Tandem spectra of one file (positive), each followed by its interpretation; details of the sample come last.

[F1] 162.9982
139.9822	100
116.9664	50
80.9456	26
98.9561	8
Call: Reads as inorganic or metal-containing ion. RT 14 s.

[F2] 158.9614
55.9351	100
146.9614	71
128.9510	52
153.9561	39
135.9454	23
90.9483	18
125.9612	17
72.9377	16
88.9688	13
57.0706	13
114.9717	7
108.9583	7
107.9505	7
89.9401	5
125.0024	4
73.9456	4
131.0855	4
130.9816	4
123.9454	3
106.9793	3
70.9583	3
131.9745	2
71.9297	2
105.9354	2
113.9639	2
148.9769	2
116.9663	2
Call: Reads as inorganic or metal-containing ion. RT 14 s.

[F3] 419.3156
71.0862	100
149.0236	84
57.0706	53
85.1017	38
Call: Likely formula C26H42O4 ([M+H]+, ion C26H43O4+). Likely class: Benzene and substituted derivatives. RT 19 s.
Peak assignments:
- 57.0706 = C4H9+
- 71.0862 = C5H11+
- 85.1017 = C6H13+
- 149.0236 = C8H5O3+
Structure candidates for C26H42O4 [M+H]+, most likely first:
- Diisononyl phthalate, CC(C)CCCCCCOC(=O)c1ccccc1C(=O)OCCCCCCC(C)C 0.30
- Bis(3,5,5-trimethylhexyl) phthalate, CC(CCOC(=O)c1ccccc1C(=O)OCCC(C)CC(C)(C)C)CC(C)(C)C 0.05
- bis(2,4-dimethylheptyl) benzene-1,2-dicarboxylate, CCCC(C)CC(C)COC(=O)c1ccccc1C(=O)OCC(C)CC(C)CCC 0.03
- something else 0.62

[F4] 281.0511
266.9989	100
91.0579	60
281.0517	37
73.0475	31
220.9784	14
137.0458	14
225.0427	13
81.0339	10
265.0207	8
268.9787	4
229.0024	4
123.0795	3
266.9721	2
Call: Reads as siloxane background ion. RT 20 s.

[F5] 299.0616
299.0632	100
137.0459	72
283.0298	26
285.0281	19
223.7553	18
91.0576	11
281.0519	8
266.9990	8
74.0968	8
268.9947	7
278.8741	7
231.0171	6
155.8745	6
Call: Neutral losses: H2O to 281.0519. By mass alone: 137.0459 C5H5N4O+, 74.0968 C4H12N+. RT 21 s.

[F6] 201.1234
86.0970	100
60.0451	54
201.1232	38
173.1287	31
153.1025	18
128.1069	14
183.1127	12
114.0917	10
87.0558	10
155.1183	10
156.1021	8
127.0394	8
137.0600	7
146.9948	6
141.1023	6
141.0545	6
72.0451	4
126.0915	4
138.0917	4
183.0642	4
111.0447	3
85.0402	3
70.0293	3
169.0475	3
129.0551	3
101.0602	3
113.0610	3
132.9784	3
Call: Likely formula C9H16N2O3 ([M+H]+, ion C9H17N2O3+). Likely class: Carboxylic acids and derivatives. RT 22 s.
Peak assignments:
- 60.0451 = C2H6NO+ loss of C7H11NO2
- 72.0451 = C3H6NO+ loss of C6H11NO2
- 86.0970 = C5H12N+ loss of C4H5NO3
- 87.0558 = C3H7N2O+ loss of C6H10O2
- 114.0917 = C6H12NO+ loss of C3H5NO2
- 126.0915 = C7H12NO+ loss of C2H5NO2
- 127.0394 = C6H7O3+ loss of C3H10N2
- 128.1069 = C7H14NO+ loss of C2H3NO2
- 137.0600 = C8H9O2+ loss of CH8N2O
- 138.0917 = C8H12NO+ loss of CH5NO2
- 141.0545 = C7H9O3+ loss of C2H8N2
- 141.1023 = C7H13N2O+ loss of C2H4O2
- 153.1025 = C8H13N2O+ loss of CH4O2
- 155.1183 = C8H15N2O+ loss of CH2O2
- 156.1021 = C8H14NO2+ loss of CH3NO
- 173.1287 = C8H17N2O2+ loss of CO
- 183.1127 = C9H15N2O2+ loss of H2O
- 201.1232 = C9H17N2O3+ (precursor)
Structure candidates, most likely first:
- CC(C)CC1N=C(O)C(CO)N=C1O as [M+H]+ 0.30
- Cyclo-(Ile-Ser), CCC(C)C1NC(=O)C(CO)NC1=O as [M+H]+ 0.14
- Serylleucine, CC(C)CC(NC(=O)C(N)CO)C(=O)O as [M+H-H2O]+ 0.05
- something else 0.51

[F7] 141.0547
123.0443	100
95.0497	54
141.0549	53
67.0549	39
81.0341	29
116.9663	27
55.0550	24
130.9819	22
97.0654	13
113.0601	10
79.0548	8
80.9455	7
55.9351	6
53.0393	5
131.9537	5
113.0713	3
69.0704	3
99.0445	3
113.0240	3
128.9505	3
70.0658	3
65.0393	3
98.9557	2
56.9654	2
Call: Likely formula C7H8O3 ([M+H]+, ion C7H9O3+). RT 22 s.
Peak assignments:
- 53.0393 = C4H5+ loss of C3H4O3
- 55.0550 = C4H7+ loss of C3H2O3
- 67.0549 = C5H7+ loss of C2H2O3
- 79.0548 = C6H7+ loss of CH2O3
- 81.0341 = C5H5O+ loss of C2H4O2
- 95.0497 = C6H7O+ loss of CH2O2
- 97.0654 = C6H9O+ loss of CO2
- 113.0601 = C6H9O2+ loss of CO
- 123.0443 = C7H7O2+ loss of H2O
- 141.0549 = C7H9O3+ (precursor)
Structure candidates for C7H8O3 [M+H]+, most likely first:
- 2-(2-oxopropyl)-2H-furan-5-one, CC(=O)CC1C=CC(=O)O1 0.04
- 4-(2-oxopropyl)-2H-furan-5-one, CC(=O)CC1=CCOC1=O 0.04
- 1-acetyl-3-oxabicyclo[3.1.0]hexan-2-one, CC(=O)C12CC1COC2=O 0.04
- 5-acetyl-5-methylfuran-2-one, CC(=O)C1(C)C=CC(=O)O1 0.03
- 4-acetyl-2,3-dihydropyran-6-one, CC(=O)C1=CC(=O)OCC1 0.03
- something else 0.82

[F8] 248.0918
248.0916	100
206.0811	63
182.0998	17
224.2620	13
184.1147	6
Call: Tentative composition C13H14NO4+. RT 24 s.
Peak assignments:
- 206.0811 = C11H12NO3+ loss of C2H2O
- 248.0916 = C13H14NO4+ (precursor)

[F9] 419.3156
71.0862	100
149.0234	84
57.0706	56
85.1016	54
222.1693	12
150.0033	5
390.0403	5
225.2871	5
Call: Likely formula C26H42O4 ([M+H]+, ion C26H43O4+). Likely class: Benzene and substituted derivatives. RT 25 s.
Peak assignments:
- 57.0706 = C4H9+
- 71.0862 = C5H11+
- 85.1016 = C6H13+
- 149.0234 = C8H5O3+
Structure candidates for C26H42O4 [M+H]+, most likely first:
- Diisononyl phthalate, CC(C)CCCCCCOC(=O)c1ccccc1C(=O)OCCCCCCC(C)C 0.30
- Bis(3,5,5-trimethylhexyl) phthalate, CC(CCOC(=O)c1ccccc1C(=O)OCCC(C)CC(C)(C)C)CC(C)(C)C 0.05
- bis(2,4-dimethylheptyl) benzene-1,2-dicarboxylate, CCCC(C)CC(C)COC(=O)c1ccccc1C(=O)OCC(C)CC(C)CCC 0.03
- something else 0.62

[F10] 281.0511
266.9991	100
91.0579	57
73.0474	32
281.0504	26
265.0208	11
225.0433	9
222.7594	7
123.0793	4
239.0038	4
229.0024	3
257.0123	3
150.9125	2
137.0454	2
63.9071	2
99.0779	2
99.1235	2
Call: Reads as siloxane background ion. RT 26 s.

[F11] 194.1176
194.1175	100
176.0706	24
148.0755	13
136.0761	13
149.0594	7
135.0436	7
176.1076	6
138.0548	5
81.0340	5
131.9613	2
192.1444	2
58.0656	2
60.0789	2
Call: Likely formula C11H15NO2 ([M+H]+, ion C11H16NO2+). RT 26 s.
Peak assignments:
- 58.0656 = C3H8N+ loss of C8H8O2
- 81.0340 = C5H5O+ loss of C6H11NO
- 135.0436 = C8H7O2+ loss of C3H9N
- 136.0761 = C8H10NO+ loss of C3H6O
- 138.0548 = C7H8NO2+ loss of C4H8
- 148.0755 = C9H10NO+ loss of C2H6O
- 149.0594 = C9H9O2+ loss of C2H7N
- 176.1076 = C11H14NO+ loss of H2O
- 194.1175 = C11H16NO2+ (precursor)
Structure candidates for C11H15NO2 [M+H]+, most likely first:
- Butyl 4-aminobenzoate, CCCCOC(=O)c1ccc(N)cc1 0.06
- 4-(Butylamino)benzoic acid, CCCCNc1ccc(C(=O)O)cc1 0.04
- something else 0.90

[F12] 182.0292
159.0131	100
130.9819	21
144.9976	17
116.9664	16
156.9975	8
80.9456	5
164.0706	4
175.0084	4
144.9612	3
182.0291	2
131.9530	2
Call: Reads as inorganic or metal-containing ion. This scan alone may not settle the call. RT 28 s.

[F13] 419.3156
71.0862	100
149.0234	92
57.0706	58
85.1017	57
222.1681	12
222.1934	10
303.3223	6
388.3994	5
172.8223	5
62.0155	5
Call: Likely formula C26H42O4 ([M+H]+, ion C26H43O4+). Likely class: Benzene and substituted derivatives. RT 30 s.
Peak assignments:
- 57.0706 = C4H9+
- 71.0862 = C5H11+
- 85.1017 = C6H13+
- 149.0234 = C8H5O3+
Structure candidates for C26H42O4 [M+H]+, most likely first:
- Diisononyl phthalate, CC(C)CCCCCCOC(=O)c1ccccc1C(=O)OCCCCCCC(C)C 0.30
- Bis(3,5,5-trimethylhexyl) phthalate, CC(CCOC(=O)c1ccccc1C(=O)OCCC(C)CC(C)(C)C)CC(C)(C)C 0.05
- bis(2,4-dimethylheptyl) benzene-1,2-dicarboxylate, CCCC(C)CC(C)COC(=O)c1ccccc1C(=O)OCC(C)CC(C)CCC 0.03
- something else 0.62

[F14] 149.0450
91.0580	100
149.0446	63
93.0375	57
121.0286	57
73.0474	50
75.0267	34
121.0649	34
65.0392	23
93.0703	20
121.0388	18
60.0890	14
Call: No annotation. RT 31 s.

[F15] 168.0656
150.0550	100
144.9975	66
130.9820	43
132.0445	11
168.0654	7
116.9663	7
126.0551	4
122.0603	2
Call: Likely formula C8H9NO3 ([M+H]+, ion C8H10NO3+). RT 31 s.
Peak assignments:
- 132.0445 = C8H6NO+ loss of 2 H2O
- 150.0550 = C8H8NO2+ loss of H2O
- 168.0654 = C8H10NO3+ (precursor)

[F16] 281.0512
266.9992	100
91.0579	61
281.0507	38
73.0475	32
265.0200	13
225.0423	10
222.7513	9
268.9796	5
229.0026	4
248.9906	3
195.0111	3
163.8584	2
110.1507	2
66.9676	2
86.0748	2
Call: Reads as siloxane background ion. RT 31 s.

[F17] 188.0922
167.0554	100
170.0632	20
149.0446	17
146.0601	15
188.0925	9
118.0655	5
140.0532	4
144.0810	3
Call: Reads as siloxane background ion. RT 32 s.

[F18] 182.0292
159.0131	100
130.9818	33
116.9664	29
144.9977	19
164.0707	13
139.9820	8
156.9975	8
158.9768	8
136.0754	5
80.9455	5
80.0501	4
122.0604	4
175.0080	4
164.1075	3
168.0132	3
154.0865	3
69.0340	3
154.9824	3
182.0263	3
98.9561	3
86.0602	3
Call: Reads as inorganic or metal-containing ion. This scan alone may not settle the call. RT 34 s.

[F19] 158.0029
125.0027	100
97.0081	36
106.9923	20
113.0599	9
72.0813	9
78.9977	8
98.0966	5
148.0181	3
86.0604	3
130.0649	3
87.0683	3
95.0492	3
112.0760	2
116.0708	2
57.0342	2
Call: Unassigned. RT 34 s.

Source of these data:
Listed for the study as a whole: Botrytis cinerea, Bacillus subtilis
Acquired on: Q Exactive HF
Method: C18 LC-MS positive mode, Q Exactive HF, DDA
Dataset: Botrytis-Bacillus - Interaction
